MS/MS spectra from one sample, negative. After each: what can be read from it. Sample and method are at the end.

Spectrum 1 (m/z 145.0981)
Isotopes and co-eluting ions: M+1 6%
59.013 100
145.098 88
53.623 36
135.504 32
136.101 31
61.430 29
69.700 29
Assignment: Tentative composition C6H13N2O2-. A better scan would help confirm this. Retention time: 8.7 min. Energy setting: 35.

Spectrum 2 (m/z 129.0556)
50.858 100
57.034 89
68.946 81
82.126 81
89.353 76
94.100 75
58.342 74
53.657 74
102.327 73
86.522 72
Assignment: Ion formula C6H9O3-; adduct and structure open. Some main peaks are unassigned, so the spectrum may be mixed. Retention time: 8.7 min. Energy setting: 35.

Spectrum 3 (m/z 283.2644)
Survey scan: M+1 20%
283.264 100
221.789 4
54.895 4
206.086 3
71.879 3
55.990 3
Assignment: Tentative composition C18H35O2-. Retention time: 8.7 min. Energy setting: 35.

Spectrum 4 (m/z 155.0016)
59.014 100 C2H3O2- loss of CH4O3S
Assignment: Tentative composition C3H7O5S-. This spectrum alone may not be enough to confirm it. Confidence 0.84. Retention time: 8.7 min. Energy setting: 35.
Ranked candidates for C3H8O5S [M-H]-: 45% LLQ, O=S(=O)(O)CC(O)CO | 3% 2,2-dihydroxypropane-1-sulfonic acid, CC(O)(O)CS(=O)(=O)O | 52% other

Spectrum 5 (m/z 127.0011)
59.013 100 C2H3O2- loss of CHNaO2
115.264 12
56.030 11
Assignment: Tentative composition C3H4NaO4-. Another ion of the same compound would help confirm this. Confidence 0.85. Retention time: 8.7 min. Energy setting: 35.

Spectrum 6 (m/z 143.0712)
59.014 100 C2H3O2- loss of C5H8O
Assignment: Ion C7H11O3-, likely [M-H]- of C7H12O3; structure open. A better scan would help confirm this. Confidence 0.75. The spectrum may be mixed. Retention time: 8.7 min. Energy setting: 35.

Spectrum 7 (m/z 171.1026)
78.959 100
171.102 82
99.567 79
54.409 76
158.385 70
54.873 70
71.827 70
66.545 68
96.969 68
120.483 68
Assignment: Tentative composition C9H15O3-. A better scan would help confirm this. Some main peaks are unassigned, so the spectrum may be mixed. The spectrum may be mixed. Retention time: 8.7 min. Energy setting: 35.

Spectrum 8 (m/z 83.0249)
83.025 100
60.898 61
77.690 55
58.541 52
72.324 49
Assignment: Tentative composition C3H3N2O-. A better scan would help confirm this. Some main peaks are unassigned, so the spectrum may be mixed. Retention time: 8.7 min. Energy setting: 35.

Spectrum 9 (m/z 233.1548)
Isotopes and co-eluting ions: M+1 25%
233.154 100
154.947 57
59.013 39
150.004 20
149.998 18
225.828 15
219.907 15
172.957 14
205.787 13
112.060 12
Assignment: Tentative composition C15H21O2-. A better scan would help confirm this. Some main peaks are unassigned, so the spectrum may be mixed. Retention time: 8.7 min. Energy setting: 35.

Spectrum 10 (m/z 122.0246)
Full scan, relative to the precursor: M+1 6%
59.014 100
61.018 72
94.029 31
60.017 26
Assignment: Tentative composition C6H4NO2-. Retention time: 8.7 min. Energy setting: 35.

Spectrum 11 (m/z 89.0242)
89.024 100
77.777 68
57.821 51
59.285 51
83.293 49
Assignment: Ion formula C3H5O3-; adduct and structure open. A better scan would help confirm this. Some main peaks are unassigned, so the spectrum may be mixed. Retention time: 8.7 min. Energy setting: 35.

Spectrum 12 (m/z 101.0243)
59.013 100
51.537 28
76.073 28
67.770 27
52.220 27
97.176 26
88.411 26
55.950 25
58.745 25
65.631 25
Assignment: Ion formula C4H5O3-; adduct and structure open. Some main peaks are unassigned, so the spectrum may be mixed. Retention time: 8.7 min. Energy setting: 35.

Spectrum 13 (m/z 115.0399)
71.050 100 C4H7O- loss of CO2
59.013 79 C2H3O2- loss of C3H4O
72.018 61
89.899 60
Assignment: Ion C5H7O3-, likely [M-H]- of C5H8O3; structure open. Confidence 0.77. The spectrum may be mixed. Retention time: 8.7 min. Energy setting: 35.
Ranked candidates for C5H8O3 [M-H]-: 25% 5-oxopentanoate, O=CCCCC(=O)O | 13% 4-hydroxypent-2-enoic acid, CC(O)C=CC(=O)O | 6% 3-Oxopentanoic acid, CCC(=O)CC(=O)O | 4% alpha-Ketoisovaleric acid, CC(C)C(=O)C(=O)O | 52% other

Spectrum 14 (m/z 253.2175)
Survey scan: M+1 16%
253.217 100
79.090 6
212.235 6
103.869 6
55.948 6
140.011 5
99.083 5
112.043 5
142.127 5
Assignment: Tentative composition C16H29O2-. Retention time: 8.7 min. Energy setting: 35.

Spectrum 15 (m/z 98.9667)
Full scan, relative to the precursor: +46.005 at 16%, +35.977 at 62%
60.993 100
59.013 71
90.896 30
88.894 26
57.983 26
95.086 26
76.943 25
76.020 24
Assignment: Not annotated. Retention time: 8.8 min. Energy setting: 35.

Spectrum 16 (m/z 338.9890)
96.969 100 H2O4P-
78.959 35 O3P-
59.013 23 C2H3O2-
246.765 14
318.706 14
122.073 13
252.224 13
188.888 12
166.862 12
158.926 11
Assignment: Ion C6H13O12P2-, likely [M-H]- of C6H14O12P2; structure open. A better scan would help confirm this. Confidence 0.74. Retention time: 8.8 min. Energy setting: 35.
Ranked candidates for C6H14O12P2 [M-H]-: 21% 1,6-di-O-phosphono-fructose, O=C(COP(=O)(O)O)C(O)C(O)C(O)COP(=O)(O)O | 10% Fosfructose, O=P(O)(O)OCC1OC(O)(COP(=O)(O)O)C(O)C1O | 8% Glucose-1,6-diphosphate, O=P(O)(O)OCC1OC(OP(=O)(O)O)C(O)C(O)C1O | 5% Fructose 2,6-bisphosphate, O=P(O)(O)OCC1OC(CO)(OP(=O)(O)O)C(O)C1O | 56% other

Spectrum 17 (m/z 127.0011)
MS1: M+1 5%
59.014 100 C2H3O2- loss of CHNaO2
90.966 13
116.534 12
65.434 12
64.218 12
116.729 12
72.802 11
89.182 11
89.219 10
Assignment: Ion formula C3H4NaO4-; adduct and structure open. Another ion of the same compound would help confirm this. Confidence 0.90. Retention time: 8.8 min. Energy setting: 35.

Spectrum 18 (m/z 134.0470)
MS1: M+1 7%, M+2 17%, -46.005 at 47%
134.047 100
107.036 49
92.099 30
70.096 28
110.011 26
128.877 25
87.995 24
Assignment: Ion formula C5H4N5-; adduct and structure open. Retention time: 8.8 min. Energy setting: 35.

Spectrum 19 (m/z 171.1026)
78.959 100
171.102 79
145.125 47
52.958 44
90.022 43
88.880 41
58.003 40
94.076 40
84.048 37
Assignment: Tentative composition C9H15O3-. Some main peaks are unassigned, so the spectrum may be mixed. The spectrum may be mixed. Retention time: 8.8 min. Energy setting: 35.

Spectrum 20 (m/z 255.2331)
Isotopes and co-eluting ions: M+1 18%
255.233 100 precursor
59.014 90 C2H3O2-
156.990 5
91.959 3
Assignment: Ion C16H31O2-, likely [M-H]- of C16H32O2; structure open. Confidence 0.87. Retention time: 8.8 min. Energy setting: 35.
Ranked candidates for C16H32O2 [M-H]-: 13% Tetradecyl acetate, CCCCCCCCCCCCCCOC(C)=O | 87% other

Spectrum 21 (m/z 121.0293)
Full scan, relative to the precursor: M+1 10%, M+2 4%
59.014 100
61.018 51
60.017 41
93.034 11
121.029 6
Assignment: Ion C7H5O2-, likely [M-H]- of C7H6O2; structure open. Retention time: 8.8 min. Energy setting: 35.

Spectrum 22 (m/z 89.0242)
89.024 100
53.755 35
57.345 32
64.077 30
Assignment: Ion formula C3H5O3-; adduct and structure open. A better scan would help confirm this. Retention time: 8.8 min. Energy setting: 35.

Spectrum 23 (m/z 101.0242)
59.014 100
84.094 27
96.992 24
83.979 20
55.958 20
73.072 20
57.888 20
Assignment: Tentative composition C4H5O3-. Some main peaks are unassigned, so the spectrum may be mixed. Retention time: 8.8 min. Energy setting: 35.

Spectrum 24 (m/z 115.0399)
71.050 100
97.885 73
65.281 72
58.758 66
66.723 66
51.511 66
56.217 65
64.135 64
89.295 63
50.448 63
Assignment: Ion formula C5H7O3-; adduct and structure open. A better scan would help confirm this. Some main peaks are unassigned, so the spectrum may be mixed. The spectrum may be mixed. Retention time: 8.8 min. Energy setting: 35.

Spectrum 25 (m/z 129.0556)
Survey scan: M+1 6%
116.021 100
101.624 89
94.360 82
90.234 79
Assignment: Ion formula C6H9O3-; adduct and structure open. A better scan would help confirm this. Some main peaks are unassigned, so the spectrum may be mixed. Retention time: 8.8 min. Energy setting: 35.

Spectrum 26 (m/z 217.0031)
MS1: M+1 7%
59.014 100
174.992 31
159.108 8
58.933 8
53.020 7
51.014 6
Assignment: Mass differences fit C2H2O to 174.992. Retention time: 8.8 min. Energy setting: 35.

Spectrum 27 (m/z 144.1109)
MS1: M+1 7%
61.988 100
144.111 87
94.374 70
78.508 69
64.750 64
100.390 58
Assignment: Tentative composition C8H15O2-. What was isolated is the M+1 isotope of that ion. Retention time: 8.8 min. Energy setting: 35.

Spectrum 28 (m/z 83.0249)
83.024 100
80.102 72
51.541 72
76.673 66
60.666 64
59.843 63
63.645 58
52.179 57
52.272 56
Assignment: Tentative composition C3H3N2O-. A better scan would help confirm this. Some main peaks are unassigned, so the spectrum may be mixed. Retention time: 8.9 min. Energy setting: 35.

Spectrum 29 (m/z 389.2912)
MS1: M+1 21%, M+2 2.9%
59.014 100 C2H3O2-
173.543 10
125.461 4
55.650 4
76.211 4
318.623 4
97.619 4
75.114 3
65.153 3
160.467 3
Assignment: Ion formula C21H41O6-; adduct and structure open. Confidence 0.92. Retention time: 8.9 min. Energy setting: 35.

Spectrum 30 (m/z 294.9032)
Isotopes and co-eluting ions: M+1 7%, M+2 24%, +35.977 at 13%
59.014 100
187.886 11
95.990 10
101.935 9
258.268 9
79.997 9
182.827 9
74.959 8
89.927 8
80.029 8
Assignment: Reads as salt cluster ion (C4H6O8ClK2-). A better scan would help confirm this. Confidence 0.95. Retention time: 8.9 min. Energy setting: 35.

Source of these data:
Source: Vibrio cholerae
Acquired on: Thermo Fusion Orbitrap
Material: bacterial cells
Strain: N16961 background
Method: hilic neg
Data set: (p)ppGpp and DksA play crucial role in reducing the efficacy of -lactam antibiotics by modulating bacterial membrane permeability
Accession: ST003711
